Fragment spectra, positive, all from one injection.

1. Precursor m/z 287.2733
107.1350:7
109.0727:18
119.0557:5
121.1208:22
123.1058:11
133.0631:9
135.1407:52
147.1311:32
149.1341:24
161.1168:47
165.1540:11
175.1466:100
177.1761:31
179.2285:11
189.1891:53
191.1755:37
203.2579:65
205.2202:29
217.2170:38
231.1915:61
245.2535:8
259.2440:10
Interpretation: Ion formula C21H35+; adduct and structure open. A better scan would help confirm this. Much of the strong signal is not assigned to this ion. RT 29.3 min.

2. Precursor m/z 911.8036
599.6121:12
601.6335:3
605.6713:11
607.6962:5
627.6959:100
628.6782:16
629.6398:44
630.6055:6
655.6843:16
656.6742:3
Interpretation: Ion formula C57H108NaO6+; adduct and structure open. A better scan would help confirm this. RT 29.5 min.

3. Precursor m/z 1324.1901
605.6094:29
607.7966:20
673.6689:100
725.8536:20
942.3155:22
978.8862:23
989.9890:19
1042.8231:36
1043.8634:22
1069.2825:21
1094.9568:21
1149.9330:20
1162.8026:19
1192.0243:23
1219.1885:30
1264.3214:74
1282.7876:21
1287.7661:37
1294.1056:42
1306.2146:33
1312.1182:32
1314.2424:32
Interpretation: Best ion formula, uncertain: C90H156NaO4+. This ion alone may not settle the call. RT 29.5 min.

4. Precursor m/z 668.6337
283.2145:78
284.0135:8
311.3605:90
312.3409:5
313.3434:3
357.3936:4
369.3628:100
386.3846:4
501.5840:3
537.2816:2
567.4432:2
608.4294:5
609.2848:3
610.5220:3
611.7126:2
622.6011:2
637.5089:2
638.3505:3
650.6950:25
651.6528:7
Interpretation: Ion formula C45H82NO2+; adduct and structure open. A better scan would help confirm this. Much of the strong signal is not assigned to this ion. RT 29.4 min.

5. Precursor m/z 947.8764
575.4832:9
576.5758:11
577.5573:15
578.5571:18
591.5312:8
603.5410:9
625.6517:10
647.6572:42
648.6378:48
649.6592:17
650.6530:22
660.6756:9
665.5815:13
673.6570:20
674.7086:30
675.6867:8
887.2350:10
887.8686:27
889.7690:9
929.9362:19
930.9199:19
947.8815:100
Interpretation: Best ion formula, uncertain: C59H115N2O6+. This ion alone may not settle the call. RT 29.6 min.

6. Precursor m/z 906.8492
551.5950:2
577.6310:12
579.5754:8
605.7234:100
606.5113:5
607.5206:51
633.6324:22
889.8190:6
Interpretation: Best ion formula, uncertain: C57H112NO6+. A better scan would help confirm this. RT 29.4 min.

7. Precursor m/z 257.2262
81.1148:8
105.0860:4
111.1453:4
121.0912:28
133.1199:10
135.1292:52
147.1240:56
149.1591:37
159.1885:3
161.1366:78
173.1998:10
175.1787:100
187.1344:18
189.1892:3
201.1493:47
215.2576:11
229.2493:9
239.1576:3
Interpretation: Ion formula C19H29+; adduct and structure open. A better scan would help confirm this. Much of the strong signal is not assigned to this ion. RT 29.3 min.

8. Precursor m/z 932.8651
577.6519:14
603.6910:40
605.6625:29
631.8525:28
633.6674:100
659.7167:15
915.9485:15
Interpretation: Best ion formula, uncertain: C59H114NO6+. RT 29.4 min.

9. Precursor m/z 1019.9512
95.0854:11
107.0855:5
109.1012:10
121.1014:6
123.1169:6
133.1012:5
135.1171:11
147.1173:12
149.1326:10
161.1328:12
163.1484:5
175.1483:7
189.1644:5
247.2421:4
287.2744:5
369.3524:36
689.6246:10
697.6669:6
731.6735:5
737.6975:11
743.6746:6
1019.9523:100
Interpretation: Likely formula C72H122O2 ([M+H]+, ion C72H123O2+). A better scan would help confirm this. Estimated probability 0.71. RT 29.3 min.
Ranked candidates for C72H122O2 [M+H]+: CC(C)CCCC(C)C1CCC2C3CC=C4CC(CCCCCCCCC=CCCCCCCCC(=O)OC5CCC6(C)C(=CCC7C6CCC6(C)C(C(C)CCCC(C)C)CCC76)C5)CCC4(C)C3CCC12C (0.25); not listed (0.75)
Peaks: 95.0854 = C7H11+; 107.0855 = C8H11+; 109.1012 = C8H13+; 121.1014 = C9H13+; 123.1169 = C9H15+; 133.1012 = C10H13+; 135.1171 = C10H15+; 147.1173 = C11H15+; 149.1326 = C11H17+; 161.1328 = C12H17+; 163.1484 = C12H19+; 175.1483 = C13H19+; 189.1644 = C14H21+; 247.2421 = C18H31+; 287.2744 = C21H35+; 369.3524 = C27H45+; 689.6246 = C48H81O2+; 697.6669 = C51H85+; 731.6735 = C51H87O2+; 737.6975 = C54H89+; 1019.9523 = C72H123O2+ precursor

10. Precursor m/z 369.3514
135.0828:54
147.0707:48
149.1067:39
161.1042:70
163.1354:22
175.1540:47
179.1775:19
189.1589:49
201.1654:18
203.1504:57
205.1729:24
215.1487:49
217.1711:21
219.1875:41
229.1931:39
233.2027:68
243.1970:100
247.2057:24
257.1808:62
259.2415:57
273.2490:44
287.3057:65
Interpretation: Best ion formula, uncertain: C27H45+. A better scan would help confirm this. Much of the strong signal is not assigned to this ion. RT 29.4 min.

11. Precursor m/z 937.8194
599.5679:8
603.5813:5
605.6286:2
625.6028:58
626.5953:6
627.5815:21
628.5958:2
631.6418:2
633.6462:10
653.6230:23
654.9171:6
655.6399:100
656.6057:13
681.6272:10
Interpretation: Likely formula C59H110O6 ([M+Na]+, ion C59H110NaO6+). Class: Glycerolipids. A better scan would help confirm this. Estimated probability 0.87. RT 29.5 min.

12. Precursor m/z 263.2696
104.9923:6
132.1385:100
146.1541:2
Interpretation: Best ion formula, uncertain: C14H35N2O2+. Estimated probability 0.74. RT 29.9 min.
Peaks: 132.1385 = C7H18NO+

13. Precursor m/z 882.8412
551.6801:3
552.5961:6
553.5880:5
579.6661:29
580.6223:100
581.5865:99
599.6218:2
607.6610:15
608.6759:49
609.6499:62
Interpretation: Ion formula C55H110NO6+; adduct and structure open. The selected precursor is its M+2 isotope peak. RT 29.5 min.

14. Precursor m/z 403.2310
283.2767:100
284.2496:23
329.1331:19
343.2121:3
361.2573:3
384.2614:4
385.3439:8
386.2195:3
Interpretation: Best ion formula, uncertain: C20H35O8+. A better scan would help confirm this. Much of the strong signal is not assigned to this ion. RT 29.8 min.

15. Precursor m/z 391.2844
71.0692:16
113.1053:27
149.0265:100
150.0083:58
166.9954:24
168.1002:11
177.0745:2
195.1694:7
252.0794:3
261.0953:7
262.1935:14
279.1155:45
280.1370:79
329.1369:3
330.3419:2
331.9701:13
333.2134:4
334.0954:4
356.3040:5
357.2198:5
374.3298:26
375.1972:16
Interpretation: Best ion formula, uncertain: C24H39O4+. Much of the strong signal is not assigned to this ion. RT 29.7 min.

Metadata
Acquired on: LTQ Velos ETD
Sample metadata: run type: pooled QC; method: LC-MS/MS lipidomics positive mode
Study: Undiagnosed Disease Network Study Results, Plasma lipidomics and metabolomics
